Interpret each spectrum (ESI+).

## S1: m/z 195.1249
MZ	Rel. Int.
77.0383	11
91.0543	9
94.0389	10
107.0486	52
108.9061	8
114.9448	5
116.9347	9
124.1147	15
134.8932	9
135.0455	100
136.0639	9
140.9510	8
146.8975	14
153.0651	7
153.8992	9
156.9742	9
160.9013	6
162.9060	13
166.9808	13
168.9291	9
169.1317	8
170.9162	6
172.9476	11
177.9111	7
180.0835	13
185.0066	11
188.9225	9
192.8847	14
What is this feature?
No confident formula. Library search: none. It comes off at 1.4 min.

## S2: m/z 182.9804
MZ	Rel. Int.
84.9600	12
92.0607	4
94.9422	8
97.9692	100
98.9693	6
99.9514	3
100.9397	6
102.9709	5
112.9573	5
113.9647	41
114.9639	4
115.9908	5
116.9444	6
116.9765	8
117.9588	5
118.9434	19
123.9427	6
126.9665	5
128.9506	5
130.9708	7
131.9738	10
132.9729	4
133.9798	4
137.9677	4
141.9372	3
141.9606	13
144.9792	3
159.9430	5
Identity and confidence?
Reads as inorganic or metal-containing ion. It comes off at 1.3 min.

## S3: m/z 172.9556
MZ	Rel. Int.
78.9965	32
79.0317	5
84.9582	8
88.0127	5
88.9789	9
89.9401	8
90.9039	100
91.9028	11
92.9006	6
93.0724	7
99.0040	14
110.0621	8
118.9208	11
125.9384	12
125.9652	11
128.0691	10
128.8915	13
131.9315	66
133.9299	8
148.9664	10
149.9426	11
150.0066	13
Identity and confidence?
Reads as inorganic or metal-containing ion. It comes off at 2.7 min.

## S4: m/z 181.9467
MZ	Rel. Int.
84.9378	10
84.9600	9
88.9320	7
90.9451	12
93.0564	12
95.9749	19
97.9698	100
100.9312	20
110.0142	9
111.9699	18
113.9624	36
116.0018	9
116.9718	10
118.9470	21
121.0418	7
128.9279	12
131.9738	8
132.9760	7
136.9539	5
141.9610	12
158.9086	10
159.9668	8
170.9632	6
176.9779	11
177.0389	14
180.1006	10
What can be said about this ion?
Reads as inorganic or metal-containing ion. It comes off at 1.9 min.

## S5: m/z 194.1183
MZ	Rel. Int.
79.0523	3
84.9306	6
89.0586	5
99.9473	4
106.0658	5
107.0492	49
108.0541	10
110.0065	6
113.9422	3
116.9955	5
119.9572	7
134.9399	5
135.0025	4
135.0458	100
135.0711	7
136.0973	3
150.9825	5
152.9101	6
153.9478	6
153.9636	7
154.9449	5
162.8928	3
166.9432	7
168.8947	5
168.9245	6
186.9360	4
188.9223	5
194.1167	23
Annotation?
The ion is C11H16NO2+. This scan alone may not settle the call. Much of the strong signal is not assigned to this ion. It comes off at 2.2 min.

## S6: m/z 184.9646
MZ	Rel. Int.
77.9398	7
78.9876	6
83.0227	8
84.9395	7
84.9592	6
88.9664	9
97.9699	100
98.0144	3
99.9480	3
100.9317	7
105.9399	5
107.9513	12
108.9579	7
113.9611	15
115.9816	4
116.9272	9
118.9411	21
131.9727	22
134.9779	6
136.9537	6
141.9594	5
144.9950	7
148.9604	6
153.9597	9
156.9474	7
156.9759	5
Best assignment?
Reads as inorganic or metal-containing ion. It comes off at 2.0 min.

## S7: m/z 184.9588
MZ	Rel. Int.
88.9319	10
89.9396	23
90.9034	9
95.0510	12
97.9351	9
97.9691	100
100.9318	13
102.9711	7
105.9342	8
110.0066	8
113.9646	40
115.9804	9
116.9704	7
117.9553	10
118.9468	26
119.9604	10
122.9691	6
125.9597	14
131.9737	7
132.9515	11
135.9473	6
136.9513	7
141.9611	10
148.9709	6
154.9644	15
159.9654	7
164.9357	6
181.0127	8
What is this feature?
Reads as inorganic or metal-containing ion. It comes off at 1.8 min.

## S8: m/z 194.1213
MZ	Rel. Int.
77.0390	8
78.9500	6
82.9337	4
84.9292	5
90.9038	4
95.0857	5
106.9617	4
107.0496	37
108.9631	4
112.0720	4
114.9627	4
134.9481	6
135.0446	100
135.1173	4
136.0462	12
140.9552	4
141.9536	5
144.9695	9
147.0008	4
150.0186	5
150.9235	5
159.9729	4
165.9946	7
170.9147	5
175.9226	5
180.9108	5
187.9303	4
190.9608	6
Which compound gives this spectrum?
No confident formula. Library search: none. It comes off at 2.7 min.

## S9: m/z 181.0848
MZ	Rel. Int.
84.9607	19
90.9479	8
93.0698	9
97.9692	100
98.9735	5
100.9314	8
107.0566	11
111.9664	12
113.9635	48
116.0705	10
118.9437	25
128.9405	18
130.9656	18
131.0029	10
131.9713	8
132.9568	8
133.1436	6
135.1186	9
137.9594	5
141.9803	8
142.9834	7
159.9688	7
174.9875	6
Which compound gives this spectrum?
Reads as inorganic or metal-containing ion. This scan alone may not settle the call. It comes off at 1.9 min.

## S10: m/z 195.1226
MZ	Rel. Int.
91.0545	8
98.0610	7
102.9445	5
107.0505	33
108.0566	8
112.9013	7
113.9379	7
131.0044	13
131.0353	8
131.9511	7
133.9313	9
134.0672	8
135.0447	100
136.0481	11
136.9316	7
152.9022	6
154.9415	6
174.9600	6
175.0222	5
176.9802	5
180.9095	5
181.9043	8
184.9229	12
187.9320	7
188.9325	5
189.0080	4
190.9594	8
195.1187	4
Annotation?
Small ions: 98.0610 C5H8NO+. No confident formula. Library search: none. It comes off at 2.1 min.

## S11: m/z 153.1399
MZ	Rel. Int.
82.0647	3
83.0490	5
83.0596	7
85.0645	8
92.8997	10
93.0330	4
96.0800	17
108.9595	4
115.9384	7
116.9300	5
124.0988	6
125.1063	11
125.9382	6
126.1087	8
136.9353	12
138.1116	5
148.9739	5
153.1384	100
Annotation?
Small ions: 82.0647 C5H8N+. No confident formula. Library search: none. It comes off at 2.3 min.

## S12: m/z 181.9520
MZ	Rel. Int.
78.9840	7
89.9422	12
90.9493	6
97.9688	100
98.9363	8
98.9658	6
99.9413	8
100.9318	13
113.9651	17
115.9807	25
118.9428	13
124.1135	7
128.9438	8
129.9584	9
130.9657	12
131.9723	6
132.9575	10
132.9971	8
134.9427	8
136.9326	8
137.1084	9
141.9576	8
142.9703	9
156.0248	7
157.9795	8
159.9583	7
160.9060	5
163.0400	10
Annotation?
Reads as inorganic or metal-containing ion. It comes off at 1.1 min.

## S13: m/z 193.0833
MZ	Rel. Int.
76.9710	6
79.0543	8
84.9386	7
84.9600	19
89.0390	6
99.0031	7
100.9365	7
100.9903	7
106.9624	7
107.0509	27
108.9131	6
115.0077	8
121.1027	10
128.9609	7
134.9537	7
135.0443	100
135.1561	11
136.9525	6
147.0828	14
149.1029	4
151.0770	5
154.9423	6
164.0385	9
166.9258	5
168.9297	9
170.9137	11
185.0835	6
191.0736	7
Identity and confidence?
Best ion formula, uncertain: C9H14NaO3+. This ion alone may not settle the call. It comes off at 2.8 min.

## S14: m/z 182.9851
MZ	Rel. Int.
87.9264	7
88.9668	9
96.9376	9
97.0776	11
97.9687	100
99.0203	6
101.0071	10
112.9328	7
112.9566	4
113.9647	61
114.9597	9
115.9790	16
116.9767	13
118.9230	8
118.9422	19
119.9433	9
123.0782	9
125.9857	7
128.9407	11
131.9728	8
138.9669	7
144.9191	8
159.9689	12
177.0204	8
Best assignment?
Reads as inorganic or metal-containing ion. It comes off at 1.3 min.

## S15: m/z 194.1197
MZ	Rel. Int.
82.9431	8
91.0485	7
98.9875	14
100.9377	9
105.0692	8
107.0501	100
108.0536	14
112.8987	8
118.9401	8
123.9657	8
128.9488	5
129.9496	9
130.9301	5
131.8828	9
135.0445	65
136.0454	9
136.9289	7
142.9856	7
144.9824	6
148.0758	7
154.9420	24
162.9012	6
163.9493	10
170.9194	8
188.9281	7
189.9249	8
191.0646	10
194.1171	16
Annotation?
Small ions: 107.0501 C7H7O+. No confident formula. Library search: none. It comes off at 1.7 min.

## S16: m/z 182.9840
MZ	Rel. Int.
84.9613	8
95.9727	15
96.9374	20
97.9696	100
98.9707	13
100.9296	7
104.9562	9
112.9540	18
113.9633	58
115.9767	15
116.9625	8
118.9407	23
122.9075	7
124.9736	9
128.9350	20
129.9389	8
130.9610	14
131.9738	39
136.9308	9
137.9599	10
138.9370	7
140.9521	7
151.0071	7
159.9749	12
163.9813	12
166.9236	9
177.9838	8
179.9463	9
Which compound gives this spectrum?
Reads as inorganic or metal-containing ion. It comes off at 2.0 min.

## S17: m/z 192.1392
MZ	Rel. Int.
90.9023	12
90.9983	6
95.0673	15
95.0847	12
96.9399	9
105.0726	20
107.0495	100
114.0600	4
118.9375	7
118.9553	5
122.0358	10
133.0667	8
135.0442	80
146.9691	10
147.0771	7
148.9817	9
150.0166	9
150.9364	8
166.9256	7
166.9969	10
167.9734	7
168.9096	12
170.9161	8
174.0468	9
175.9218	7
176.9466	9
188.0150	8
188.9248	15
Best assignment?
Best ion formula, uncertain: C12H18NO+. This scan alone may not settle the call. Much of the strong signal is not assigned to this ion. It comes off at 2.3 min.

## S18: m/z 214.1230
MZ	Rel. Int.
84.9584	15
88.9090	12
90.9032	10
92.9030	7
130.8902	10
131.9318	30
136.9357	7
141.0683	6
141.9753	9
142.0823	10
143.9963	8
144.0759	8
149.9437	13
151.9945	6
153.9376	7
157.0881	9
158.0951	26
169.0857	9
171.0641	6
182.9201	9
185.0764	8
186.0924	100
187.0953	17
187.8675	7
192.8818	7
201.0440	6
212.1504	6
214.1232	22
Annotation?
Best ion formula, uncertain: C14H16NO+. It comes off at 2.9 min.

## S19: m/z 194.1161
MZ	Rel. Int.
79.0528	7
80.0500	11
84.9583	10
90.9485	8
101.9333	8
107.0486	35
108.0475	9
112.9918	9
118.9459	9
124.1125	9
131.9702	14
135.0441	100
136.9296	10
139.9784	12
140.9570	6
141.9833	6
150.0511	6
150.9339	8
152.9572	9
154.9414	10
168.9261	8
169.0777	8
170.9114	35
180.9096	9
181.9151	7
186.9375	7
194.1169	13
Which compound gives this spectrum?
Small ions: 124.1125 C8H14N+, 80.0500 C5H6N+. No confident formula. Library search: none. It comes off at 2.1 min.

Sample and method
Acquired on: maXis
Study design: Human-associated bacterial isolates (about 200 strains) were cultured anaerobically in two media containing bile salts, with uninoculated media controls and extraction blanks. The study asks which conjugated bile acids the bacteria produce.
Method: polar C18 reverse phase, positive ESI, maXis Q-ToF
Run type: blank
Project: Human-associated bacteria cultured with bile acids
